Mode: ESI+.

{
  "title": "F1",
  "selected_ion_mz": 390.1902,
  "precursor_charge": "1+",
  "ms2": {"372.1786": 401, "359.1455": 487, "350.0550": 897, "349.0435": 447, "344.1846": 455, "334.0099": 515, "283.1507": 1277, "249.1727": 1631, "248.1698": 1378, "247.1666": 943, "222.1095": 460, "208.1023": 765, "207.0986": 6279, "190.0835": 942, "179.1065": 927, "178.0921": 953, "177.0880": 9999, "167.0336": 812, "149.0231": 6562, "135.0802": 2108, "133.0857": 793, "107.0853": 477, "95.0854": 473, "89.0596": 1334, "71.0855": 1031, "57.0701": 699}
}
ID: Composition C21H28NO6+; not identified further. A better scan would help confirm this. Retention time: 4.5 min.

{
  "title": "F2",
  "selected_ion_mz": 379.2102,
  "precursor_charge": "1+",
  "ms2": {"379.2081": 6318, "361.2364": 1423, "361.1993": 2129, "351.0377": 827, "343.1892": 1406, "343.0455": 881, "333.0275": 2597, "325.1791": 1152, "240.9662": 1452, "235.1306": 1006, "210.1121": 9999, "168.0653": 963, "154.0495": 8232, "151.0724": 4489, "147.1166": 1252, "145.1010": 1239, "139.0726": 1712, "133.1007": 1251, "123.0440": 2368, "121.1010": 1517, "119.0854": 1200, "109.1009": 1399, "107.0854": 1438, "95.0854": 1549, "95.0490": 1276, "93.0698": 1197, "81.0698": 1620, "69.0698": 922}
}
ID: Mass differences fit H2O to 361.1993, 2 H2O to 343.1892, 3 H2O to 325.1791. Small ions: 154.0495 C7H8NO3+, 123.0440 C7H7O2+, 81.0698 C6H9+. Retention time: 4.5 min.

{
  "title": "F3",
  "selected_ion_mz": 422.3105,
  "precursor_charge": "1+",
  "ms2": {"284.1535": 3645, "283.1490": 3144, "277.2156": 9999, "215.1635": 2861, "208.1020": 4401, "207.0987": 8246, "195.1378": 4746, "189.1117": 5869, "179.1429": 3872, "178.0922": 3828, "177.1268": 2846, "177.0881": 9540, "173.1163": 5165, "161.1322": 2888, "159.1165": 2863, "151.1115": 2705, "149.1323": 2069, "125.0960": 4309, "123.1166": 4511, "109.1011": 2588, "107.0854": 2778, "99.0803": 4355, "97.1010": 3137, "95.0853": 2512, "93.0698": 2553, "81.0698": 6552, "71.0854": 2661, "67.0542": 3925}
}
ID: Likely the lipid MG 18:1;O3 (C21H40O7, [M+NH4]+). A better scan would help confirm this. Retention time: 4.6 min.

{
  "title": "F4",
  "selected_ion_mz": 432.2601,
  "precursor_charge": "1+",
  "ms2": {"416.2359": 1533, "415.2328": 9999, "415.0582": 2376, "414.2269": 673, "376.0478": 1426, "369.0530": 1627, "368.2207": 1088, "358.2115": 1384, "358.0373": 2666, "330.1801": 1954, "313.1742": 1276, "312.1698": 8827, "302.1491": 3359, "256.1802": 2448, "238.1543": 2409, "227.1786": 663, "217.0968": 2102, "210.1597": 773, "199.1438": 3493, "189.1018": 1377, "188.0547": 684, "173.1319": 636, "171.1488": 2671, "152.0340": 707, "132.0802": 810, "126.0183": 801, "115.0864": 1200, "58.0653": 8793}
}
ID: Tentatively Tentoxin, CC(C)CC1NC(=O)C(C)N(C)C(=O)CNC(=O)C(=Cc2ccccc2)N(C)C1=O or a related isomer (C22H30N4O4, [M+NH4]+). Class: Carboxylic acids and derivatives. Retention time: 4.6 min.
Ranked candidates for C22H30N4O4 [M+NH4]+: Tentoxin, CC(C)CC1NC(=O)C(C)N(C)C(=O)CNC(=O)C(=Cc2ccccc2)N(C)C1=O: 0.66 | not listed: 0.34

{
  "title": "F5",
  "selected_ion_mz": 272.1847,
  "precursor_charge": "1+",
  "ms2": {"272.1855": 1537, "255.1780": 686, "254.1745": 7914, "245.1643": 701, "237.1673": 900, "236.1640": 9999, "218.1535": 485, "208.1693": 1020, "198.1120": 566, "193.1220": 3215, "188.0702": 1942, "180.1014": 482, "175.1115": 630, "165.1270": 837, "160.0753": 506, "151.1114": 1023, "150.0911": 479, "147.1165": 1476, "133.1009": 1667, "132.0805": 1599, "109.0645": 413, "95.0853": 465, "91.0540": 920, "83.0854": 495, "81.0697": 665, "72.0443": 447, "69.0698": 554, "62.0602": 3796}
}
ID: A weak lead: NAE 12:2;O2, C14H25NO4, [M+H]+. Retention time: 4.6 min.

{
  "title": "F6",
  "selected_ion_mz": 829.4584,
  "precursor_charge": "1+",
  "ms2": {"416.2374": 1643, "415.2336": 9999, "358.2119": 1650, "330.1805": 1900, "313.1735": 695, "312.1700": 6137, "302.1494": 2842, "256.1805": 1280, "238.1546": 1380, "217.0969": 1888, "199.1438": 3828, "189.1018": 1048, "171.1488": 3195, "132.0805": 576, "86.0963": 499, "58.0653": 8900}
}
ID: Tentative composition C44H61N8O8+. Retention time: 4.6 min.

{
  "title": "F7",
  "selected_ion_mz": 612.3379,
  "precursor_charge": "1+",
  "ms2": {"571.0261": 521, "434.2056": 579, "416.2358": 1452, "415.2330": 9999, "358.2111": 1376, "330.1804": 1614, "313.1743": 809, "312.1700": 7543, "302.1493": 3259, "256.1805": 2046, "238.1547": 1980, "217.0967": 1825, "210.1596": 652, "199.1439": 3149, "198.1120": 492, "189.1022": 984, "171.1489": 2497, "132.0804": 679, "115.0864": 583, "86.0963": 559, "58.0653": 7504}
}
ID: Tentative formulas, best first: C32H46N5O7+ 0.16. Small ions: 171.1489 C9H19N2O+, 132.0804 C9H10N+, 58.0653 C3H8N+. Retention time: 4.6 min.

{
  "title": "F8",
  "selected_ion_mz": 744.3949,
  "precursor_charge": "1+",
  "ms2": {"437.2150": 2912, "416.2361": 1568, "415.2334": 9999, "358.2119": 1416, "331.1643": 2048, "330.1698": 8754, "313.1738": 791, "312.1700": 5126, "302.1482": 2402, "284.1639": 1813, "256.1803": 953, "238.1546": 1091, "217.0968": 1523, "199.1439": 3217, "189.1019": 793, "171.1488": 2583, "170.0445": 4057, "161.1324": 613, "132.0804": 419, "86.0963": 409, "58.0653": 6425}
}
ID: Small ions: 171.1488 C9H19N2O+, 170.0445 C7H8NO4+, 58.0653 C3H8N+. Retention time: 4.6 min.

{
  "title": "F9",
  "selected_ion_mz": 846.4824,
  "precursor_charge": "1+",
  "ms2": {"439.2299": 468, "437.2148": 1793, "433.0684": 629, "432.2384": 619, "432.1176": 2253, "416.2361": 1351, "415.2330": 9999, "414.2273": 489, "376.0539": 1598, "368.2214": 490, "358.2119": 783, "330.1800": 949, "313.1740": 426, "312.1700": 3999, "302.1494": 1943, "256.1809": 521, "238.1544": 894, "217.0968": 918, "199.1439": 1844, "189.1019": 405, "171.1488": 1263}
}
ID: Likely Tentoxin, CC(C)CC1NC(=O)C(C)N(C)C(=O)CNC(=O)C(=Cc2ccccc2)N(C)C1=O or a close isomer (C22H30N4O4, [2M+NH4]+). This ion alone may not settle the call. Retention time: 4.6 min.

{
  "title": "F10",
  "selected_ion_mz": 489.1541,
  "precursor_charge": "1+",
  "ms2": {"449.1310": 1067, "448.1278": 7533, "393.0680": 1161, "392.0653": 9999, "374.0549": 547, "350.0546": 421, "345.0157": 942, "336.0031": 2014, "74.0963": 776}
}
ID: Small ions: 74.0963 C4H12N+. Retention time: 4.6 min.

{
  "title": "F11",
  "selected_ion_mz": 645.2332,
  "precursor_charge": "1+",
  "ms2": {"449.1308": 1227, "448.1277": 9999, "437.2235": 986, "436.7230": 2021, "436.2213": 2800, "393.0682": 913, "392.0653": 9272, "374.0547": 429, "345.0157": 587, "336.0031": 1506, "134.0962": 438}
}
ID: Tentative composition C33H39O13+. What was isolated is the M+2 isotope of that ion. Retention time: 4.6 min.

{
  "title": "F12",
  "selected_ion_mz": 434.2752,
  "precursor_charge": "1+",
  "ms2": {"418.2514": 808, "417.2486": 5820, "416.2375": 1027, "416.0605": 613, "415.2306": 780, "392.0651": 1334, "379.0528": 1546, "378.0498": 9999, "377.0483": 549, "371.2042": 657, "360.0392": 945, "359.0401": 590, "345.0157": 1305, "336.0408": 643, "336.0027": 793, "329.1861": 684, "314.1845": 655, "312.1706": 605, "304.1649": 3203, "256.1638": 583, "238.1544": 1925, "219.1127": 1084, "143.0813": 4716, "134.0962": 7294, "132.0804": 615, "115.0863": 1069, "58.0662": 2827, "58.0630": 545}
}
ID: Likely formula C22H32N4O4 ([M+NH4]+, ion C22H36N5O4+). Class: Carboxylic acids and derivatives. Retention time: 4.6 min.

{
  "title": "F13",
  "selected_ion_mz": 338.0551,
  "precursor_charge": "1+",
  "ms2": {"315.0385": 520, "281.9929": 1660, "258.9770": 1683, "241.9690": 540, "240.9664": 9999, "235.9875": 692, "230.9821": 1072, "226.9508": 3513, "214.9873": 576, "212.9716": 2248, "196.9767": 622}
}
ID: Likely inorganic or metal-containing ion. Retention time: 4.6 min.

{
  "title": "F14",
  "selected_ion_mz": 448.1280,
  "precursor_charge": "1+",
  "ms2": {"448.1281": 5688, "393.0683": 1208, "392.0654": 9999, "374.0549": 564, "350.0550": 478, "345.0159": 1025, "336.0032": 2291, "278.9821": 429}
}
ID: Likely metal adduct ion. Retention time: 4.7 min.

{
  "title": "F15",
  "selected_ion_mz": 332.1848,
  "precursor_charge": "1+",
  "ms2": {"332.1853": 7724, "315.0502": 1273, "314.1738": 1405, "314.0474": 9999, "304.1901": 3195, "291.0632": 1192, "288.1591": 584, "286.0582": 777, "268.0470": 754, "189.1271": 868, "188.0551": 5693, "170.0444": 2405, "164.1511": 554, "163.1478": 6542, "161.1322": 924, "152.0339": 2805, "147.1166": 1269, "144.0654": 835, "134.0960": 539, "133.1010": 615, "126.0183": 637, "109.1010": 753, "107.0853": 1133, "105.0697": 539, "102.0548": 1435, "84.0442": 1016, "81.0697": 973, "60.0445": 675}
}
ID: Composition C19H26NO4+; not identified further. Retention time: 4.7 min.

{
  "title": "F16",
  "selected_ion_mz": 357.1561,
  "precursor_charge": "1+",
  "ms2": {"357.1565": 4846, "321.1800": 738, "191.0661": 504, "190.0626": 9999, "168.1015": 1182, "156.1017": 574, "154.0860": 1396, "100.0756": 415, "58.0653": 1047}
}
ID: Small ions: 156.1017 C8H14NO2+, 154.0860 C8H12NO2+, 58.0653 C3H8N+. Retention time: 4.7 min.

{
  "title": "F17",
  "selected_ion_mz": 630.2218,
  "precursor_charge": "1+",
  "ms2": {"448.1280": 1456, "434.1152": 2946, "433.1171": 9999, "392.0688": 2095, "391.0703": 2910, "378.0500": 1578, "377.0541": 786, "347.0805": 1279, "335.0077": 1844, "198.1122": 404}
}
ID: Tentative formulas, best first: C37H32N3O7+ 0.19. Retention time: 4.7 min.

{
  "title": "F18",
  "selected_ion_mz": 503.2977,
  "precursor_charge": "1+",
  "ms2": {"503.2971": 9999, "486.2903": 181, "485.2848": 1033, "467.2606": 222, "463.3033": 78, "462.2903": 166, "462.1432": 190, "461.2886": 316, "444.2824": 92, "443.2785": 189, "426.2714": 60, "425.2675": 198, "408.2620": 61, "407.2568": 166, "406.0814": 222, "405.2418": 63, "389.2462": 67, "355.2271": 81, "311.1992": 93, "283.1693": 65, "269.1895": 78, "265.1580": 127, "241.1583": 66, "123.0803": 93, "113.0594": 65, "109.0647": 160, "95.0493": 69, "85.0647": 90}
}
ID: Tentative composition C27H44NaO7+. Retention time: 4.7 min.

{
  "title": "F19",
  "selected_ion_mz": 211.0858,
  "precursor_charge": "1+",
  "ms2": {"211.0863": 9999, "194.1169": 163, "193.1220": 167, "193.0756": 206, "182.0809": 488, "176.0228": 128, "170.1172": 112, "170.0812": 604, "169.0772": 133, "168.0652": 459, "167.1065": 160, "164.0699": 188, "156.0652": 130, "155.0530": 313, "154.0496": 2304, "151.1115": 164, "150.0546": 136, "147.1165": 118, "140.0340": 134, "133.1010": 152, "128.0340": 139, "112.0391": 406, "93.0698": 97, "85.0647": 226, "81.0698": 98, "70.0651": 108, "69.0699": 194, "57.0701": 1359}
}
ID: Tentative composition C13H11N2O+. This spectrum alone may not be enough to confirm it. Retention time: 4.7 min.

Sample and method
Organism: Alternaria
Mass spectrometer: Q Exactive
Preparation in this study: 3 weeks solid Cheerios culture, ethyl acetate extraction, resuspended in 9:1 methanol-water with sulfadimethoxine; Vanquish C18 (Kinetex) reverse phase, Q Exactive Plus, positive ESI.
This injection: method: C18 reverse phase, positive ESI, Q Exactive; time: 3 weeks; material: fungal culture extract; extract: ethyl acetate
Title: Chemical and Genetic Fungal Diversity
